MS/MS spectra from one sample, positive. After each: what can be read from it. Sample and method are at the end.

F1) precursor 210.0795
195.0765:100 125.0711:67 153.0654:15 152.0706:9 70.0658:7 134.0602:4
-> Fragments with one fitting formula: 70.0658 C4H8N+. RT 2.8 min.

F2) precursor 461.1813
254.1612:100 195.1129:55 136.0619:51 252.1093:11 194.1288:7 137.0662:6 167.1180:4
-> Fragments with one fitting formula: 136.0619 C5H6N5+. Commonly read as 136.0619 (protonated adenine), though other structures fit. Formula candidates: C17H29N6O7S+ (score 0.25, explains 90%). RT 2.8 min.

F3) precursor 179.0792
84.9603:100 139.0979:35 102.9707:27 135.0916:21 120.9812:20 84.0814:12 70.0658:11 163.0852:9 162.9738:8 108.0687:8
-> Fragments with one fitting formula: 84.0814 C5H10N+, 70.0658 C4H8N+. RT 3.0 min.

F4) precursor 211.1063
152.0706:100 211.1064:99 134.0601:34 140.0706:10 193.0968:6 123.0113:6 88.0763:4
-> Fragments with one fitting formula: 152.0706 C8H10NO2+, 140.0706 C7H10NO2+. RT 2.7 min.

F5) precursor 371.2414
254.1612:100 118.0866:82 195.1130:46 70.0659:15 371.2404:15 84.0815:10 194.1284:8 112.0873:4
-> Fragments with one fitting formula: 118.0866 C5H12NO2+, 84.0815 C5H10N+. RT 3.0 min.

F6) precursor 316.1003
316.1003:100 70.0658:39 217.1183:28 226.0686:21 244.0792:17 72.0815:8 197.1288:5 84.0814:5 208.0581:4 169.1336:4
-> [M+Na]+ of C11H19NO8; probably N-Acetylmuramic Acid, CC(=O)NC1C(O)OC(CO)C(O)C1OC(C)C(=O)O or a near isomer. Likely class: Organooxygen compounds. Confidence 0.81. RT 3.2 min.
Annotated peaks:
- 70.0658 C4H8N+
- 72.0815 C4H10N+
- 84.0814 C5H10N+
- 208.0581 C8H11NNaO4+
- 226.0686 C8H13NNaO5+
- 244.0792 C8H15NNaO6+
- 316.1003 precursor
Chance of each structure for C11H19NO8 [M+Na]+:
- 62% N-Acetylmuramic Acid, CC(=O)NC1C(O)OC(CO)C(O)C1OC(C)C(=O)O
- 4% CC(=O)NC1C(O)OC(CO)C(O)C1OC(=O)C(C)O
- 4% 2-Acetamido-4-O-(1-carboxyethyl)-2-deoxyglucose, CC(=O)NC1C(O)OC(CO)C(OC(C)C(=O)O)C1O
- 30% something else

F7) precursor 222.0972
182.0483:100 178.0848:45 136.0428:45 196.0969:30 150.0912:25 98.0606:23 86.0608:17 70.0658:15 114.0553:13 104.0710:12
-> Best ion formula, uncertain: C8H16NO6+. Some main peaks are unassigned, so the spectrum may be mixed. RT 3.3 min.

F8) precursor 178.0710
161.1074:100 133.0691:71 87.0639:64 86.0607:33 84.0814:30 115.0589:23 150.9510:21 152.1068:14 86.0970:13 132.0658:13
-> Ion C6H12NO5+, likely [M+H]+ of C6H11NO5; structure open. Some main peaks are unassigned, so the spectrum may be mixed. RT 2.9 min.

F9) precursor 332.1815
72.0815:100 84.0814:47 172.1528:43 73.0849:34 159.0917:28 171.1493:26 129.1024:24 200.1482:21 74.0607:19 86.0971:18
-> Ion C14H26N3O6+, likely [M+H]+ of C14H25N3O6; structure open. Confidence 0.75. RT 2.4 min.
Annotated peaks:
- 72.0815 C4H10N+
- 74.0607 C3H8NO+
- 84.0814 C5H10N+
- 86.0971 C5H12N+
- 129.1024 C6H13N2O+
- 159.0917 C10H11N2+
- 171.1493 C9H19N2O+
Chance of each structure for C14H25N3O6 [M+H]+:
- 13% Val-Val-Asp, CC(C)C(N)C(=O)NC(C(=O)NC(CC(=O)O)C(=O)O)C(C)C
- 5% Val-Asp-Val, CC(C)C(N)C(=O)NC(CC(=O)O)C(=O)NC(C(=O)O)C(C)C
- 4% CCC(C)C(NC(=O)C(NC(=O)C(N)C(C)C)C(=O)O)C(=O)O (in silico)
- 78% something else

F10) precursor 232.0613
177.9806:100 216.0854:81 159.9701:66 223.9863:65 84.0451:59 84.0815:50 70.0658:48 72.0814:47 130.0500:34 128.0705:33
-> Best ion formula, uncertain: C7H15NNaO4S+. Some main peaks are unassigned, so the spectrum may be mixed. RT 2.8 min.

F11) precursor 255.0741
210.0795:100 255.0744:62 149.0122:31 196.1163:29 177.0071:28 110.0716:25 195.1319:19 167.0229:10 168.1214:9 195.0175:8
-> Composition C9H16KN2O4+; not identified further. This ion alone may not settle the call. RT 2.2 min.

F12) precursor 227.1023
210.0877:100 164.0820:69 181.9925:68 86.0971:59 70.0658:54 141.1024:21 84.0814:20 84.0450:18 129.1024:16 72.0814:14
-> Composition C10H15N2O4+; not identified further. This scan alone may not settle the call. RT 2.9 min.

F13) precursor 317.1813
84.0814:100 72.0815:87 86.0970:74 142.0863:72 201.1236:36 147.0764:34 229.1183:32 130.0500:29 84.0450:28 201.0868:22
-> Fragments with one fitting formula: 147.0764 C5H11N2O3+, 142.0863 C7H12NO2+, 130.0500 C5H8NO3+, 86.0970 C5H12N+, 84.0814 C5H10N+, 84.0450 C4H6NO+, 72.0815 C4H10N+. Commonly read as 86.0970 (leucine or isoleucine immonium), 84.0814 (lysine or pipecolate immonium), 84.0450 (glutamate or glutamine fragment), though other structures fit. Formula candidates: C13H25N4O5+ (score 0.16, explains 90%). RT 2.4 min.

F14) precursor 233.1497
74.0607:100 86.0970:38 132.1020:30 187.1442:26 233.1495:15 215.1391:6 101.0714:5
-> Ion C10H21N2O4+, likely [M+H]+ of C10H20N2O4; structure open. Likely class: Carboxylic acids and derivatives. Confidence 0.98. RT 3.0 min.
Annotated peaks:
- 74.0607 C3H8NO+
- 86.0970 C5H12N+
- 101.0714 C4H9N2O+
- 132.1020 C6H14NO2+
- 187.1442 C9H19N2O2+
- 215.1391 C10H19N2O3+
- 233.1495 precursor
Chance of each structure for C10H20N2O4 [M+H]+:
- 30% Threonylleucine, CC(C)CC(NC(=O)C(N)C(C)O)C(=O)O
- 10% Thr-Ile, CCC(C)C(NC(=O)C(N)C(C)O)C(=O)O
- 60% something else

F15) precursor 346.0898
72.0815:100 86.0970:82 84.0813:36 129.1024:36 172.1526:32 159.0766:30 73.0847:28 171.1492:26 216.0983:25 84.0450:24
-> Fragments with one fitting formula: 159.0766 C6H11N2O3+, 129.1024 C6H13N2O+, 86.0970 C5H12N+, 84.0813 C5H10N+, 84.0450 C4H6NO+, 72.0815 C4H10N+. Commonly read as 86.0970 (leucine or isoleucine immonium), 84.0813 (lysine or pipecolate immonium), 84.0450 (glutamate or glutamine fragment), though other structures fit. RT 2.9 min.

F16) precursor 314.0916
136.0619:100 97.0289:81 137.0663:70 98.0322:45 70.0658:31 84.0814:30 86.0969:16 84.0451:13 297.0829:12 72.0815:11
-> [M+H]+ of C11H15N5O4S; a weak lead is 5'-Deoxy-5'-(methylsulfinyl)adenosine, C[S+]([O-])CC1OC(n2cnc3c(N)ncnc32)C(O)C1O or something close to it. Likely class: 5'-deoxyribonucleosides. Confidence 0.69. RT 2.6 min.
Annotated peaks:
- 70.0658 C4H8N+
- 72.0815 C4H10N+
- 84.0451 C4H6NO+
- 84.0814 C5H10N+
- 86.0969 C5H12N+
- 97.0289 C5H5O2+
- 136.0619 C5H6N5+
Chance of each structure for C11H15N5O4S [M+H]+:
- 34% 5'-Deoxy-5'-(methylsulfinyl)adenosine, C[S+]([O-])CC1OC(n2cnc3c(N)ncnc32)C(O)C1O
- 66% something else

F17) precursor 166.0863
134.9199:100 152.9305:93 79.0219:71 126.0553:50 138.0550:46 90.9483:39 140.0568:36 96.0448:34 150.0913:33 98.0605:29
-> Ion C9H12NO2+, likely [M+H]+ of C9H11NO2; structure open. Some main peaks are unassigned, so the spectrum may be mixed. RT 2.6 min.

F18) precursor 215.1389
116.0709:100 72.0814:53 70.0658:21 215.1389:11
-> [M+H]+ of C10H18N2O3; probably Valylproline, CC(C)C(N)C(=O)N1CCCC1C(=O)O or a near isomer. Likely class: Carboxylic acids and derivatives. Confidence 0.77. RT 2.6 min.
Annotated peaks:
- 70.0658 C4H8N+
- 72.0814 C4H10N+
- 116.0709 C5H10NO2+
- 215.1389 precursor
Chance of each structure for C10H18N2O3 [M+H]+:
- 77% Valylproline, CC(C)C(N)C(=O)N1CCCC1C(=O)O
- 23% something else

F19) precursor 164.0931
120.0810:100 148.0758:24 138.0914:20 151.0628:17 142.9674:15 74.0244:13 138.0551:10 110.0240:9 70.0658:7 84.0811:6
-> Fragments with one fitting formula: 120.0810 C8H10N+, 84.0811 C5H10N+, 70.0658 C4H8N+. Commonly read as 120.0810 (phenylalanine immonium), though other structures fit. RT 3.2 min.

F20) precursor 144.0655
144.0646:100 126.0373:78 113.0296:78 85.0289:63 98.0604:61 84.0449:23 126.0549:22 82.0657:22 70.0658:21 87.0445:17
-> Composition C6H10NO3+; not identified further. Confidence 1.00. RT 3.3 min.
Annotated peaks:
- 70.0658 C4H8N+
- 82.0657 C5H8N+
- 84.0449 C4H6NO+
- 85.0289 C4H5O2+
- 87.0445 C4H7O2+
- 98.0604 C5H8NO+
- 126.0549 C6H8NO2+
- 144.0646 precursor

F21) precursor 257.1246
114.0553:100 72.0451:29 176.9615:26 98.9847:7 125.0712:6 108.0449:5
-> Best ion formula, uncertain: C10H17N4O4+. Confidence 0.85. RT 3.4 min.
Annotated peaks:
- 72.0451 C3H6NO+
- 108.0449 C6H6NO+
- 114.0553 C5H8NO2+
- 125.0712 C6H9N2O+

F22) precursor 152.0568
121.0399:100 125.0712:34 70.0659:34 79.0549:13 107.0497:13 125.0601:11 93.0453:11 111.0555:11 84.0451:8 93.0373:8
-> Best ion formula, uncertain: C5H6N5O+. Some main peaks are unassigned, so the spectrum may be mixed. RT 3.0 min.

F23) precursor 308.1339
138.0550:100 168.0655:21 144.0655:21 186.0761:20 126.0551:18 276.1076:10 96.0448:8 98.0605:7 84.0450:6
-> [M+H]+ of C12H21NO8; a weak lead is COC1OC(CO)C(O)C(OC(C)C(=O)O)C1NC(C)=O or something close to it. Likely class: Organooxygen compounds. Confidence 0.52. RT 2.8 min.
Annotated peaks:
- 84.0450 C4H6NO+
- 96.0448 C5H6NO+
- 98.0605 C5H8NO+
- 126.0551 C6H8NO2+
- 138.0550 C7H8NO2+
- 144.0655 C6H10NO3+
- 168.0655 C8H10NO3+
- 186.0761 C8H12NO4+
- 276.1076 C11H18NO7+
Chance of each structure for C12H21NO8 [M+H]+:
- 37% COC1OC(CO)C(O)C(OC(C)C(=O)O)C1NC(C)=O
- 63% something else

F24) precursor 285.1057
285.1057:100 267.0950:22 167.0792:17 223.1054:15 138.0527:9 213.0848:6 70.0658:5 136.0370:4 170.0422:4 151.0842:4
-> Ion C10H18N2NaO6+, likely [M+Na]+ of C10H18N2O6; structure open. Likely class: Carboxylic acids and derivatives. Confidence 0.88. RT 2.8 min.
Annotated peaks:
- 70.0658 C4H8N+
- 136.0370 C5H7NNaO2+
- 138.0527 C5H9NNaO2+
- 151.0842 C6H12N2NaO+
- 167.0792 C6H12N2NaO2+
- 170.0422 C5H9NNaO4+
- 213.0848 C7H14N2NaO4+
- 223.1054 C9H16N2NaO3+
- 267.0950 C10H16N2NaO5+
- 285.1057 precursor

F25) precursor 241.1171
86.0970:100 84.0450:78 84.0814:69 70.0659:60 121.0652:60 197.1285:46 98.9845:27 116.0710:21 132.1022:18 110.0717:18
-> Best ion formula, uncertain: C11H17N2O4+. Confidence 0.56. RT 3.0 min.
Annotated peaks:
- 70.0659 C4H8N+
- 84.0450 C4H6NO+
- 84.0814 C5H10N+
- 86.0970 C5H12N+
- 116.0710 C5H10NO2+
- 121.0652 C8H9O+
- 132.1022 C6H14NO2+
- 197.1285 C10H17N2O2+

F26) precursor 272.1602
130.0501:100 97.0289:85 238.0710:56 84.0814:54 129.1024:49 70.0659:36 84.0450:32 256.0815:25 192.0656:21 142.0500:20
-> [M+H]+ of C12H21N3O4; a weak lead is Gly-Pro-Val, CC(C)C(NC(=O)C1CCCN1C(=O)CN)C(=O)O or something close to it. Likely class: Polypeptides. This scan alone may not settle the call. Confidence 0.57. RT 3.0 min.
Annotated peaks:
- 70.0659 C4H8N+
- 84.0450 C4H6NO+
- 84.0814 C5H10N+
- 97.0289 C5H5O2+
- 129.1024 C6H13N2O+
- 130.0501 C5H8NO3+
- 142.0500 C6H8NO3+
Chance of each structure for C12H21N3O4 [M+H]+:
- 57% Gly-Pro-Val, CC(C)C(NC(=O)C1CCCN1C(=O)CN)C(=O)O
- 43% something else

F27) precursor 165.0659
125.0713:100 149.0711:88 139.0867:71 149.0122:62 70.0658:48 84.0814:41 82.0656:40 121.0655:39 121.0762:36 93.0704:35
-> Ion C8H9N2O2+, likely [M+H]+ of C8H8N2O2; structure open. RT 3.1 min.

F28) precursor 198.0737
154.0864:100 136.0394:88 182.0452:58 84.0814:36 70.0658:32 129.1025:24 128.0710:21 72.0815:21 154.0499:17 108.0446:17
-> Composition C7H13NNaO4+; not identified further. This ion alone may not settle the call. RT 2.4 min.

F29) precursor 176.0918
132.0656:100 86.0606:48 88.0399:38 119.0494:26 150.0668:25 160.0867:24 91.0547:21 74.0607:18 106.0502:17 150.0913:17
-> Ion C7H14NO4+, likely [M+H]+ of C7H13NO4; structure open. Confidence 0.87. RT 2.5 min.
Annotated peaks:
- 74.0607 C3H8NO+
- 86.0606 C4H8NO+
- 88.0399 C3H6NO2+
- 106.0502 C3H8NO3+
- 132.0656 C5H10NO3+

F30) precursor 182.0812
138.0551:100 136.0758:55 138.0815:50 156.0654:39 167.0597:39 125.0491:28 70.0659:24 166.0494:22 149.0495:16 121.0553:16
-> Ion C9H12NO3+, likely [M+H]+ of C9H11NO3; structure open. Confidence 0.77. RT 2.2 min.
Annotated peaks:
- 70.0659 C4H8N+
- 136.0758 C8H10NO+
- 138.0551 C7H8NO2+
- 156.0654 C7H10NO3+
- 166.0494 C8H8NO3+
Chance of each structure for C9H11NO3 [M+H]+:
- 14% Tyrosine, NC(Cc1ccc(O)cc1)C(=O)O
- 86% something else

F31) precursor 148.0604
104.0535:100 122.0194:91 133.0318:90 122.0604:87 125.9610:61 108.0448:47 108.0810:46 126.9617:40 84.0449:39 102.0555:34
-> Ion C5H10NO4+, likely [M+H]+ of C5H9NO4; structure open. Some main peaks are unassigned, so the spectrum may be mixed. RT 3.3 min.

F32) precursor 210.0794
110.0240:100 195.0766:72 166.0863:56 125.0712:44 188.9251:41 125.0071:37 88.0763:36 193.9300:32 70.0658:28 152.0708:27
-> Best ion formula, uncertain: C7H16NO4S+. The call may need more than this one scan. Some main peaks are unassigned, so the spectrum may be mixed. RT 3.2 min.

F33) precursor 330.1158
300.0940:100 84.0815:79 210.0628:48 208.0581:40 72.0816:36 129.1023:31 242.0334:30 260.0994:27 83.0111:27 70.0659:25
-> Ion C12H21NNaO8+, likely [M+Na]+ of C12H21NO8; structure open. Likely class: Organooxygen compounds. This scan alone may not settle the call. Confidence 0.92. RT 2.8 min.
Annotated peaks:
- 70.0659 C4H8N+
- 72.0816 C4H10N+
- 83.0111 C2H4NaO2+
- 84.0815 C5H10N+
- 208.0581 C8H11NNaO4+
Chance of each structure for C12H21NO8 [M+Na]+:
- 44% COC1OC(CO)C(O)C(OC(C)C(=O)O)C1NC(C)=O
- 56% something else

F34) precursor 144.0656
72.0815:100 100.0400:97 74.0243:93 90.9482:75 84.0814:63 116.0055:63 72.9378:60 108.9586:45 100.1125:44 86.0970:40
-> Composition C6H10NO3+; not identified further. RT 2.2 min.

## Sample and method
This injection: run type: blank
Study: Streptomyces clavuligerus Lab
Tags: Specialized metabolites
Accession: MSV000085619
